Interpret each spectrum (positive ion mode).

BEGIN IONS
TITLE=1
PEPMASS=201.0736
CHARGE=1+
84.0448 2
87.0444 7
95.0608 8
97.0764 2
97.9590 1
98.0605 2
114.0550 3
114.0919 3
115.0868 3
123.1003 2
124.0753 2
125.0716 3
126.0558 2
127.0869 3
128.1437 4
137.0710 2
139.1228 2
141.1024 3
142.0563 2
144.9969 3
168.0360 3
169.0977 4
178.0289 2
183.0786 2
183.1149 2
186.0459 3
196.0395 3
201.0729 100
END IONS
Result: Low-mass fragments fit 137.0710 C7H9N2O+, 127.0869 C6H11N2O+, 126.0558 C6H8NO2+, 125.0716 C6H9N2O+, 98.0605 C5H8NO+, 97.0764 C5H9N2+, 95.0608 C5H7N2+, 87.0444 C4H7O2+, 84.0448 C4H6NO+. Often a marker: 84.0448 (glutamate or glutamine fragment); isomers are possible. No formula scored well. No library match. Elutes at 50 s.

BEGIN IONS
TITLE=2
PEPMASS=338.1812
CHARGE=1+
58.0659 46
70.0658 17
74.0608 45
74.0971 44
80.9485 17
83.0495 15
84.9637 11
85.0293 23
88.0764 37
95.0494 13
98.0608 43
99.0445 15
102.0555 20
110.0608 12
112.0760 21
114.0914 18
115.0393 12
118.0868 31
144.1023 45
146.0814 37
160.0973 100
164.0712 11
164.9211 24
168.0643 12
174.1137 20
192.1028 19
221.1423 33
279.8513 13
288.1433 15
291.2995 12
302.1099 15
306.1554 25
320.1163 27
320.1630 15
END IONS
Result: C14H28NO8+; most likely C14H27NO8 as [M+H]+. No structure assigned. Estimated probability 0.80. Elutes at 50 s.
Assigned peaks: m/z 306.1554 C13H24NO7+ (loss of CH4O); m/z 221.1423 C13H19NO2+•; m/z 192.1028 C11H14NO2+ (loss of C3H14O6); m/z 174.1137 C8H16NO3+ (loss of C6H12O5); m/z 164.0712 C9H10NO2+ (loss of C5H18O6); m/z 160.0973 C7H14NO3+ (loss of C7H14O5); m/z 146.0814 C6H12NO3+ (loss of C8H16O5); m/z 144.1023 C7H14NO2+ (loss of C7H14O6); m/z 118.0868 C5H12NO2+; m/z 115.0393 C5H7O3+; m/z 114.0914 C6H12NO+; m/z 112.0760 C6H10NO+; m/z 110.0608 C6H8NO+; m/z 102.0555 C4H8NO2+; m/z 99.0445 C5H7O2+; m/z 98.0608 C5H8NO+; m/z 95.0494 C6H7O+; m/z 88.0764 C4H10NO+; m/z 85.0293 C4H5O2+; m/z 83.0495 C5H7O+; m/z 74.0971 C4H12N+; m/z 74.0608 C3H8NO+; m/z 70.0658 C4H8N+; m/z 58.0659 C3H8N+

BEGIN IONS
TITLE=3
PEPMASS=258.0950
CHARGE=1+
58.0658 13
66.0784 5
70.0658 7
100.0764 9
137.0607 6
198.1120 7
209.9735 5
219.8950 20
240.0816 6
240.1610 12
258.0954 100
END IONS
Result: The ion is C9H17NNaO6+. This ion alone may not settle the call. Elutes at 51 s.

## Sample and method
Source given for the study: environmental samples
Acquired on: Q Exactive HF
Preparation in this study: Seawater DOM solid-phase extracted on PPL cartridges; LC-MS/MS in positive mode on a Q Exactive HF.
Method: LC-MS/MS positive mode, Q Exactive HF
Extract: PPL solid-phase extraction
Material: seawater dissolved organic matter
Setting: ocean cast 12
Data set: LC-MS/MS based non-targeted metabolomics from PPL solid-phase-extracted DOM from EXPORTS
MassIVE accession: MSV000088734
